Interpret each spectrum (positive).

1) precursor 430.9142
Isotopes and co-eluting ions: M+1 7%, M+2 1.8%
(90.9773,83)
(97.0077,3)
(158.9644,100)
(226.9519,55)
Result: Reads as salt cluster ion (C6H6O12Na7+). tR 745 s. Energy setting: 27.5.

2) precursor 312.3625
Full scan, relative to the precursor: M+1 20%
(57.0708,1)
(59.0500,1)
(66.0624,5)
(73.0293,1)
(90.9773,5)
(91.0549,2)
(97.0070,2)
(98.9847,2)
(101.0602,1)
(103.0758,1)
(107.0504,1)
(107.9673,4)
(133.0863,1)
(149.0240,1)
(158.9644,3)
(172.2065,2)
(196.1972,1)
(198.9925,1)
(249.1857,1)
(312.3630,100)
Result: Best ion formula, uncertain: C21H46N+. The call may need more than this one scan. tR 745 s. Energy setting: 27.5.

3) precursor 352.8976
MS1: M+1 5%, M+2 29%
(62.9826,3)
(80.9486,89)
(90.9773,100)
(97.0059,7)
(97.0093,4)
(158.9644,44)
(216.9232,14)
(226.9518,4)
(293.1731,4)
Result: Reads as inorganic or metal-containing ion. tR 745 s. Energy setting: 27.5.

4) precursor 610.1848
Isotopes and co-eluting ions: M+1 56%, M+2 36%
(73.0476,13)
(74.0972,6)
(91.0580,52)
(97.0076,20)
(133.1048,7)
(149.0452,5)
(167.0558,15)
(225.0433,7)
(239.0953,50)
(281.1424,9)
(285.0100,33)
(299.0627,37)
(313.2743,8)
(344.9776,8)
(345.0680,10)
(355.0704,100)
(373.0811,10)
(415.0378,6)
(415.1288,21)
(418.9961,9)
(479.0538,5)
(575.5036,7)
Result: Reads as siloxane background ion. tR 745 s. Energy setting: 27.5.

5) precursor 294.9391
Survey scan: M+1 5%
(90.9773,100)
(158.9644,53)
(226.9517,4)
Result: Reads as inorganic or metal-containing ion. tR 746 s. Energy setting: 27.5.

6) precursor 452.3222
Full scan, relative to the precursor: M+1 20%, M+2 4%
(57.0708,9) C4H9+
(69.0707,5) C5H9+
(89.0603,90) C4H9O2+
(97.0057,7)
(97.0090,6)
(101.0967,9) C6H13O+
(107.0707,13) C4H11O3+
(111.0446,5) C6H7O2+
(133.0863,43) C6H13O3+
(145.1226,52) C8H17O2+
(149.1177,15) C7H17O3+
(155.0706,58) C8H11O3+
(157.0864,11) C8H13O3+
(163.1331,100) C8H19O3+
(173.0813,15) C8H13O4+
(177.1124,7) C8H17O4+
(217.1076,25) C10H17O5+
(239.1492,21) C10H23O6+
(255.1594,16)
(261.1342,7)
(306.1144,4)
(317.1966,28)
Result: [M+NH4]+ of C22H42O8, probably Bis[2-(2-butoxyethoxy)ethyl] hexandioate, CCCCOCCOCCOC(=O)CCCCC(=O)OCCOCCOCCCC. tR 746 s. Energy setting: 27.5.
Possible structures for C22H42O8 [M+NH4]+ (probability): Bis[2-(2-butoxyethoxy)ethyl] hexandioate, CCCCOCCOCCOC(=O)CCCCC(=O)OCCOCCOCCCC: 72%; not listed: 28%

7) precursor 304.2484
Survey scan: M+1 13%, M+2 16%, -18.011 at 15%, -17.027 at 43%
(69.0707,23) C5H9+
(82.9456,8)
(90.9773,5)
(91.0547,3)
(97.0074,7)
(111.1173,100) C8H15+
(113.0600,4)
(199.1695,7) C12H23O2+
Result: [M+NH4]+ of C16H30O4, probably 2,2,4-Trimethyl-1,3-pentadienol diisobutyrate, CC(C)C(=O)OCC(C)(C)C(OC(=O)C(C)C)C(C)C. Likely class: Carboxylic acids and derivatives. tR 746 s. Energy setting: 27.5.
Possible structures for C16H30O4 [M+NH4]+ (probability): 2,2,4-Trimethyl-1,3-pentadienol diisobutyrate, CC(C)C(=O)OCC(C)(C)C(OC(=O)C(C)C)C(C)C: 87%; (3-butanoyloxy-2,2,4-trimethylpentyl) butanoate, CCCC(=O)OCC(C)(C)C(OC(=O)CCC)C(C)C: 4%; not listed: 9%

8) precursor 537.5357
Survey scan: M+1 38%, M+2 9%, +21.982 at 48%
(281.2956,30) C18H37N2+
(282.2796,100) C18H36NO+
(299.3062,29) C18H39N2O+
Result: Likely N-[2-(hexadecanoylamino)ethyl]hexadecanamide, CCCCCCCCCCCCCCCC(=O)NCCNC(=O)CCCCCCCCCCCCCCC or a close isomer (C34H68N2O2, [M+H]+). Likely class: Fatty Acyls. tR 747 s. Energy setting: 27.5.
Possible structures for C34H68N2O2 [M+H]+ (probability): N-[2-(hexadecanoylamino)ethyl]hexadecanamide, CCCCCCCCCCCCCCCC(=O)NCCNC(=O)CCCCCCCCCCCCCCC: 73%; 2-hexyl-N-[2-(2-hexyldecanoylamino)ethyl]decanamide, CCCCCCCCC(CCCCCC)C(=O)NCCNC(=O)C(CCCCCC)CCCCCCCC: 4%; not listed: 23%

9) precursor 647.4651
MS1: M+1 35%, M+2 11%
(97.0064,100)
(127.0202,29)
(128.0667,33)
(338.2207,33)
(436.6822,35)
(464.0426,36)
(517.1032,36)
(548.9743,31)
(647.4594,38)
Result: Best ion formula, uncertain: C37H68KO6+. Another ion of the same compound would help confirm this. tR 747 s. Energy setting: 27.5.

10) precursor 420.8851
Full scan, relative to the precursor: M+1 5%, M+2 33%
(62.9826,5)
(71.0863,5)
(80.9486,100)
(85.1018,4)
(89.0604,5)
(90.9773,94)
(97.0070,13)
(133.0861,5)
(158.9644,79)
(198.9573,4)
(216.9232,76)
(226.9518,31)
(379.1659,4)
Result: Reads as inorganic or metal-containing ion. tR 748 s. Energy setting: 27.5.

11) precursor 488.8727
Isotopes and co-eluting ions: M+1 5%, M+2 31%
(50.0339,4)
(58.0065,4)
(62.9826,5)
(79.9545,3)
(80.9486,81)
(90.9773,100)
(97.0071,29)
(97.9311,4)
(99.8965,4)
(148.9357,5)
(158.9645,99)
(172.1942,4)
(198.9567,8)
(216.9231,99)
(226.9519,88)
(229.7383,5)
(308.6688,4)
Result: Reads as inorganic or metal-containing ion. tR 748 s. Energy setting: 27.5.

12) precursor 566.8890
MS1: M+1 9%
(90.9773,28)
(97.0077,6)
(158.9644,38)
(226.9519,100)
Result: Reads as inorganic or metal-containing ion. tR 748 s. Energy setting: 27.5.

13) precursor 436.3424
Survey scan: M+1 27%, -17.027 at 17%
(57.0708,15) C4H9+
(71.0863,29) C5H11+
(96.9224,14)
(97.0086,5)
(106.9510,8)
(108.0054,3)
(113.1329,5) C8H17+
(128.9538,3)
(149.0236,100) C8H5O3+
(164.9207,23)
(167.0341,31) C8H7O4+
(191.0708,19) C11H11O3+
(209.0811,25) C11H13O4+
(232.9083,39)
(373.0009,3)
Result: Tentatively Diisononyl phthalate, CC(C)CCCCCCOC(=O)c1ccccc1C(=O)OCCCCCCC(C)C or a related isomer (C26H42O4, [M+NH4]+). Likely class: Benzene and substituted derivatives. tR 750 s. Energy setting: 27.5.
Possible structures for C26H42O4 [M+NH4]+ (probability): Diisononyl phthalate, CC(C)CCCCCCOC(=O)c1ccccc1C(=O)OCCCCCCC(C)C: 27%; 3-O-pentadecyl 1-O-propyl benzene-1,3-dicarboxylate, CCCCCCCCCCCCCCCOC(=O)c1cccc(C(=O)OCCC)c1: 3%; Dinonyl phthalate, CCCCCCCCCOC(=O)c1ccccc1C(=O)OCCCCCCCCC: 3%; Octyl decyl phthalate, CCCCCCCCCCOC(=O)c1ccccc1C(=O)OCCCCCCCC: 3%; not listed: 64%

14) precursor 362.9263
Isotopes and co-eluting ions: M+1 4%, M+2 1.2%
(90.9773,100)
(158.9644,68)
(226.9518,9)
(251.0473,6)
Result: Reads as salt cluster ion (C5H5O10Na6+). tR 750 s. Energy setting: 27.5.

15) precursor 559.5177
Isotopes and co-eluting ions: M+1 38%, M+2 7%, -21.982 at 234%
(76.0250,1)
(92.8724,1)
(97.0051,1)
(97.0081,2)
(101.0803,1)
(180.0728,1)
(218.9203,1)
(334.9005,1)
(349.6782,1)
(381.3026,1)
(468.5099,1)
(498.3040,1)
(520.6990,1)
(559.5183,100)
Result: Ion formula C34H68N2NaO2+; adduct and structure open. Another ion of the same compound would help confirm this. tR 750 s. Energy setting: 27.5.

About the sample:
Sample origin: Homo sapiens
MS platform: Thermo Q Exactive Orbitrap
Strain: TERT-hWA
Treatment: adipogenic differentiation cocktail
Method: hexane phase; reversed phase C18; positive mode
Extract: hexane phase
Time: day 19
Material: Adipocyte spheroids
Project: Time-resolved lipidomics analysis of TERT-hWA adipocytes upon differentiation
